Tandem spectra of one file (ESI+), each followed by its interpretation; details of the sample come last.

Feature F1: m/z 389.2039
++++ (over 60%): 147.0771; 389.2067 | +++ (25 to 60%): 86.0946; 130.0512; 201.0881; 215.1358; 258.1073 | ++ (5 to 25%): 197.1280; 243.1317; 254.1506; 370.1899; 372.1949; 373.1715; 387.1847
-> Low-mass fragments fit 147.0771 C5H11N2O3+. Retention time: 78 s.

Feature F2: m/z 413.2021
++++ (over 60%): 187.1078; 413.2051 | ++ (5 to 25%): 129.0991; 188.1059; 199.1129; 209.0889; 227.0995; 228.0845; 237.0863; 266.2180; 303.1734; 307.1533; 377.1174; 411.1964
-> C18H29N4O7+; most likely C18H28N4O7 as [M+H]+. No structure assigned. A better scan would help confirm this. Retention time: 78 s.
Peak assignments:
413.2051: precursor
237.0863: C11H13N2O4+
227.0995: C5H15N4O6+
209.0889: C5H13N4O5+
199.1129: C14H15O+
188.1059: C10H12N4+•
187.1078: C8H15N2O3+
Possible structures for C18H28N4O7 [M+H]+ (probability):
CC(NC(=O)C1CCCN1C(=O)C(CCC(=O)O)NC(=O)C1CCCN1)C(=O)O (in silico) (18%)
not listed (82%)

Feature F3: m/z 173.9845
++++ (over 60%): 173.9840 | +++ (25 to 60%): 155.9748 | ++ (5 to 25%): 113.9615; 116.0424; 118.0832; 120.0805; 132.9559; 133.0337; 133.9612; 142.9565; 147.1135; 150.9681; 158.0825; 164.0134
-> Losses from the precursor: H2O to 155.9748. Retention time: 79 s.

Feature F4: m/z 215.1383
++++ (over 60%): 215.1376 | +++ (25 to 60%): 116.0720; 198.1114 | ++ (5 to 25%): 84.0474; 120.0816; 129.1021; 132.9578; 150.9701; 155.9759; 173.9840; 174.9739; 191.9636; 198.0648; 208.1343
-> Losses from the precursor: NH3 to 198.1114. Retention time: 79 s.

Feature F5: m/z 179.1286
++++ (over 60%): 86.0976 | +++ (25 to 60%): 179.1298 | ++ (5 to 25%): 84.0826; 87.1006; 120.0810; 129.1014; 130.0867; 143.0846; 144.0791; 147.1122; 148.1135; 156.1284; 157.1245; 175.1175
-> Low-mass fragments fit 120.0810 C8H10N+. Retention time: 79 s.

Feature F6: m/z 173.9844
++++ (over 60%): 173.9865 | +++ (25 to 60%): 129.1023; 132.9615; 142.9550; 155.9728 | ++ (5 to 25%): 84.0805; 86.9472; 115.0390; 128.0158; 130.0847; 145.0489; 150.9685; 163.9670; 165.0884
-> No confident match or formula. Retention time: 80 s.

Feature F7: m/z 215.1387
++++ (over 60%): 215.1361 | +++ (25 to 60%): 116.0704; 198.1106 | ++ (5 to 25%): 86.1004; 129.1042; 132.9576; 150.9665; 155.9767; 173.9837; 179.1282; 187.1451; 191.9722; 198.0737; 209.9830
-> Losses from the precursor: CO to 187.1451. Low-mass fragments fit 116.0704 C5H10NO2+. Retention time: 80 s.

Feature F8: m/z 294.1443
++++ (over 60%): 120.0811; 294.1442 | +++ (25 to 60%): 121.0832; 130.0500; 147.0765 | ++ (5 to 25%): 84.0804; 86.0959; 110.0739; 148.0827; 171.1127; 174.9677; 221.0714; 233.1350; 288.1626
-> C14H20N3O4+; most likely C14H19N3O4 as [M+H]+. No structure assigned. Likely class: Carboxylic acids and derivatives. Retention time: 80 s.
Peak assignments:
294.1442: precursor
171.1127: C8H15N2O2+
147.0765: C5H11N2O3+
130.0500: C5H8NO3+
120.0811: C8H10N+
86.0959: C5H12N+
84.0804: C5H10N+
Possible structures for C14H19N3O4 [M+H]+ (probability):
Phe-Gln, NC(=O)CCC(NC(=O)C(N)Cc1ccccc1)C(=O)O (14%)
not listed (86%)

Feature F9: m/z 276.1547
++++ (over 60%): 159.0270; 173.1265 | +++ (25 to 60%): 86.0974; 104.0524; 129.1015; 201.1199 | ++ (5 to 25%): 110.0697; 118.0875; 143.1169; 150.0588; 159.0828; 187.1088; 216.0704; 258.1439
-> Losses from the precursor: H2O to 258.1439. Retention time: 80 s.

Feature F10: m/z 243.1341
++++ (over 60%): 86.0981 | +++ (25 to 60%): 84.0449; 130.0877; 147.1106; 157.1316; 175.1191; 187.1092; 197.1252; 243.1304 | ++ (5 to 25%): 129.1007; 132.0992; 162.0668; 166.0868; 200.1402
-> Ion formula C11H19N2O4+; adduct and structure open. Retention time: 80 s.

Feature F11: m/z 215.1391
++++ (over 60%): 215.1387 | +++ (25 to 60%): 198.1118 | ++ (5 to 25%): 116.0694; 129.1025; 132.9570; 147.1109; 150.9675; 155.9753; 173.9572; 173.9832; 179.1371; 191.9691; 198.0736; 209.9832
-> Best ion formula, uncertain: C10H19N2O3+. Retention time: 81 s.

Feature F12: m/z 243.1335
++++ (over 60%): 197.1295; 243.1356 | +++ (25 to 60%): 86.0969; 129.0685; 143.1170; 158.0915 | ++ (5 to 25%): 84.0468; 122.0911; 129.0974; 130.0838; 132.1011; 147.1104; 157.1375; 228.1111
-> C11H19N2O4+; most likely C11H18N2O4 as [M+H]+. No structure assigned. Retention time: 81 s.

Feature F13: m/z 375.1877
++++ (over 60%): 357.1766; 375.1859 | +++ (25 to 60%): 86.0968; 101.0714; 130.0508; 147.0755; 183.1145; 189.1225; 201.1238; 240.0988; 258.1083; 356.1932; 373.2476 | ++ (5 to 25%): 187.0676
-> C15H27N4O7+; most likely C15H26N4O7 as [M+H]+. No structure assigned. A better scan would help confirm this. Retention time: 81 s.
Peak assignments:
375.1859: precursor
357.1766: C15H25N4O6+ (H2O lost)
258.1083: C10H16N3O5+
240.0988: C10H14N3O4+
201.1238: C9H17N2O3+
130.0508: C5H8NO3+
101.0714: C4H9N2O+
86.0968: C5H12N+
Possible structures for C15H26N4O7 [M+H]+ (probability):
Gln-Glu-Val, CC(C)C(NC(=O)C(CCC(=O)O)NC(=O)C(N)CCC(N)=O)C(=O)O (28%)
Glu-Gln-Val, CC(C)C(NC(=O)C(CCC(N)=O)NC(=O)C(N)CCC(=O)O)C(=O)O (7%)
not listed (65%)

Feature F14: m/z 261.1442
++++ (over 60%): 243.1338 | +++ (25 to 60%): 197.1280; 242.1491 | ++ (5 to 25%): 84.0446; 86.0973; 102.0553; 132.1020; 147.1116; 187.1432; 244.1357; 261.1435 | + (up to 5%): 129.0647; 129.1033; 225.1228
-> Tentatively Glu-Leu, CC(C)CC(NC(=O)C(N)CCC(=O)O)C(=O)O or a related isomer (C11H20N2O5, [M+H]+). Likely class: Carboxylic acids and derivatives. Retention time: 82 s.
Peak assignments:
261.1435: precursor
243.1338: C11H19N2O4+ (H2O lost)
225.1228: C11H17N2O3+ (2 H2O lost)
197.1280: C10H17N2O2+ (CH2O2 + H2O lost)
132.1020: C6H14NO2+
102.0553: C4H8NO2+
86.0973: C5H12N+
84.0446: C4H6NO+
Possible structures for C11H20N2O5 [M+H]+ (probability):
Glu-Leu, CC(C)CC(NC(=O)C(N)CCC(=O)O)C(=O)O (18%)
glutamylisoleucine, CCC(C)C(NC(=O)C(N)CCC(=O)O)C(=O)O (14%)
gamma-Glutamylleucine, CC(C)CC(NC(=O)CCC(N)C(=O)O)C(=O)O (5%)
not listed (63%)

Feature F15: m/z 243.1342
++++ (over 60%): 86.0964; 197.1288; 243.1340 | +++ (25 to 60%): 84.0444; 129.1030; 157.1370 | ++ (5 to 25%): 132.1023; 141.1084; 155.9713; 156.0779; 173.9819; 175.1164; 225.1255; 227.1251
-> C11H19N2O4+; most likely C11H18N2O4 as [M+H]+. No structure assigned. Retention time: 82 s.

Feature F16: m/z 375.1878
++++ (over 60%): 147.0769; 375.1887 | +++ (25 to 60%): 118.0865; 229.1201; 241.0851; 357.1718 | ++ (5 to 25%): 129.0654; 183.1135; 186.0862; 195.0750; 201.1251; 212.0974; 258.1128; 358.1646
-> Ion formula C15H27N4O7+; adduct and structure open. A better scan would help confirm this. Retention time: 82 s.

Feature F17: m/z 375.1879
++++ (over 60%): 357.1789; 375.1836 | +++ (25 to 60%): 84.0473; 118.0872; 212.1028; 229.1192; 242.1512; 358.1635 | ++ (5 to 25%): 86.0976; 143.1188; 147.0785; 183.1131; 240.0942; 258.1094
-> Candidate ion formulas, none certain: C18H28N2NaO5+ (64% of fragment height). Losses from the precursor: H2O to 357.1789. Retention time: 83 s.

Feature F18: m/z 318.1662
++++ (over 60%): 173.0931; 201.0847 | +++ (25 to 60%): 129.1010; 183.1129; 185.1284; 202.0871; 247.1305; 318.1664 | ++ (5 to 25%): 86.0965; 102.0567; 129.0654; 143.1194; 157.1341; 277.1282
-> Ion formula C13H24N3O6+; adduct and structure open. A better scan would help confirm this. Retention time: 84 s.

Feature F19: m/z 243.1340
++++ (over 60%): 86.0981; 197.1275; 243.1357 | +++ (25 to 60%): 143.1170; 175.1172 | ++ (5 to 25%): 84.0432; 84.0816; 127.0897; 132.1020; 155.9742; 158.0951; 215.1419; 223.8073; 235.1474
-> Low-mass fragments fit 132.1020 C6H14NO2+, 84.0816 C5H10N+. Often a marker: 84.0816 (lysine or pipecolate immonium); isomers are possible. Retention time: 84 s.

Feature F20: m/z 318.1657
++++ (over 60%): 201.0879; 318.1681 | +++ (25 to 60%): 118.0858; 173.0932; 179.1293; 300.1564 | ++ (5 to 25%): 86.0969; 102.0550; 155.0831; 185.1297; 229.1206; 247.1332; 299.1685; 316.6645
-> Best ion formula, uncertain: C13H24N3O6+. Retention time: 85 s.
Peak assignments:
318.1681: precursor
300.1564: C13H22N3O5+ (H2O lost)
229.1206: C13H15N3O+•
201.0879: C8H13N2O4+
173.0932: C7H13N2O3+
118.0858: C5H12NO2+
102.0550: C4H8NO2+
86.0969: C5H12N+
Possible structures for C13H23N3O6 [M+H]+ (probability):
Ala-Glu-Val, CC(N)C(=O)NC(CCC(=O)O)C(=O)NC(C(=O)O)C(C)C (10%)
Glu-Ala-Val, CC(NC(=O)C(N)CCC(=O)O)C(=O)NC(C(=O)O)C(C)C (5%)
CNCC(=O)NC(CCC(=O)O)C(=O)NC(C(=O)O)C(C)C (in silico) (4%)
not listed (81%)

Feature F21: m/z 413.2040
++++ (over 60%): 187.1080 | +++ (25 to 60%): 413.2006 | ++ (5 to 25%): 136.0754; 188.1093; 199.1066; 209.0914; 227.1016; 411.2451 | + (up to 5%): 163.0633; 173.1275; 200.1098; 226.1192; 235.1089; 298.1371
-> Best ion formula, uncertain: C18H29N4O7+. A better scan would help confirm this. Retention time: 85 s.
Peak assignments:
413.2006: precursor
235.1089: C12H15N2O3+
226.1192: C10H16N3O3+
209.0914: C10H13N2O3+
187.1080: C8H15N2O3+
136.0754: C8H10NO+

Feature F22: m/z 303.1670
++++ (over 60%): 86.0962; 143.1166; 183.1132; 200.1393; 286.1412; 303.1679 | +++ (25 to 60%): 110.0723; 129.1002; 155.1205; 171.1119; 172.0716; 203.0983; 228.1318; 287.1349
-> Candidate ion formulas, none certain: C12H23N4O5+ (57% of fragment height). Losses from the precursor: NH3 to 286.1412. Low-mass fragments fit 172.0716 C6H10N3O3+, 86.0962 C5H12N+. Often a marker: 86.0962 (leucine or isoleucine immonium); isomers are possible. Retention time: 85 s.

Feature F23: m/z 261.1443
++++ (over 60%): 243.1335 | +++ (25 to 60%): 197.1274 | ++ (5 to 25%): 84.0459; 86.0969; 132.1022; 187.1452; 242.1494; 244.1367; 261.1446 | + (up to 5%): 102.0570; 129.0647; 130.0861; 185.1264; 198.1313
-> Tentatively gamma-Glutamylleucine, CC(C)CC(NC(=O)CCC(N)C(=O)O)C(=O)O or a related isomer (C11H20N2O5, [M+H]+). A better scan would help confirm this. Retention time: 85 s.
Peak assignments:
261.1446: precursor
243.1335: C11H19N2O4+ (H2O lost)
187.1452: C9H19N2O2+ (C2H2O3 lost)
132.1022: C6H14NO2+
86.0969: C5H12N+
Possible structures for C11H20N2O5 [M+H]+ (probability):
gamma-Glutamylleucine, CC(C)CC(NC(=O)CCC(N)C(=O)O)C(=O)O (20%)
not listed (80%)

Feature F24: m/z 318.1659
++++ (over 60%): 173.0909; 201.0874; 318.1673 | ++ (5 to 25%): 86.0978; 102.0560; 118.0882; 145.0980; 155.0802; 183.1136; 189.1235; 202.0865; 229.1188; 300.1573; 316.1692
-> C13H24N3O6+; most likely C13H23N3O6 as [M+H]+. No structure assigned. A better scan would help confirm this. Retention time: 85 s.
Peak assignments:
318.1673: precursor
229.1188: C10H17N2O4+ (C3H7NO2 lost)
202.0865: C12H12NO2+
201.0874: C8H13N2O4+
189.1235: C8H17N2O3+
183.1136: C9H15N2O2+
145.0980: C6H13N2O2+
102.0560: C4H8NO2+

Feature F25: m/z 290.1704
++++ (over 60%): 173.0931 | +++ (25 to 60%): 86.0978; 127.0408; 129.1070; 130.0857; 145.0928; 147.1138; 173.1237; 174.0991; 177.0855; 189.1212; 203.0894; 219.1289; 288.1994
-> Best ion formula, uncertain: C12H24N3O5+. A better scan would help confirm this. Retention time: 86 s.

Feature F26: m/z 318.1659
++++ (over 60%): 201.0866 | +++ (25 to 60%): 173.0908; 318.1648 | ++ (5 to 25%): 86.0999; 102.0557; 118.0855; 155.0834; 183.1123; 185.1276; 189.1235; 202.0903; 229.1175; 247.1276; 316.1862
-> C13H24N3O6+; most likely C13H23N3O6 as [M+H]+. No structure assigned. A better scan would help confirm this. Retention time: 86 s.
Peak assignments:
318.1648: precursor
229.1175: C10H17N2O4+ (C3H7NO2 lost)
201.0866: C8H13N2O4+
189.1235: C8H17N2O3+
183.1123: C9H15N2O2+
118.0855: C5H12NO2+
102.0557: C4H8NO2+

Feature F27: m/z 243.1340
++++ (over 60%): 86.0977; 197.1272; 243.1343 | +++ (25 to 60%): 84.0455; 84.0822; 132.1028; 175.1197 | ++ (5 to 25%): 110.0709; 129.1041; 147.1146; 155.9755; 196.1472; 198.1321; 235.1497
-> C11H19N2O4+; most likely C11H18N2O4 as [M+H]+. No structure assigned. Retention time: 86 s.

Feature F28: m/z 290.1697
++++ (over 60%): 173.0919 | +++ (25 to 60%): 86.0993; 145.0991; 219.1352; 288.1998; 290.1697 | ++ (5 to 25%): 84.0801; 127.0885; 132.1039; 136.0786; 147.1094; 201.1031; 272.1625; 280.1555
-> Best ion formula, uncertain: C12H24N3O5+. A better scan would help confirm this. Retention time: 87 s.

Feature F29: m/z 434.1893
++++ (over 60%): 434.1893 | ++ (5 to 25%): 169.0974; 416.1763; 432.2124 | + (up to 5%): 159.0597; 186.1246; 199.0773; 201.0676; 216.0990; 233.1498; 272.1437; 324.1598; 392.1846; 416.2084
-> C17H32N5O4S2+; most likely C17H31N5O4S2 as [M+H]+. No structure assigned. A better scan would help confirm this. Retention time: 87 s.
Peak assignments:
434.1893: precursor
272.1437: C12H22N3O2S+
233.1498: C10H21N2O4+
216.0990: C8H14N3O4+
201.0676: C6H11N5OS+•
199.0773: C8H13N3OS+•
186.1246: C8H16N3O2+
169.0974: C8H13N2O2+
159.0597: C6H11N2OS+

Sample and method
Source: Mus musculus
Mass spectrometer: maXis
Study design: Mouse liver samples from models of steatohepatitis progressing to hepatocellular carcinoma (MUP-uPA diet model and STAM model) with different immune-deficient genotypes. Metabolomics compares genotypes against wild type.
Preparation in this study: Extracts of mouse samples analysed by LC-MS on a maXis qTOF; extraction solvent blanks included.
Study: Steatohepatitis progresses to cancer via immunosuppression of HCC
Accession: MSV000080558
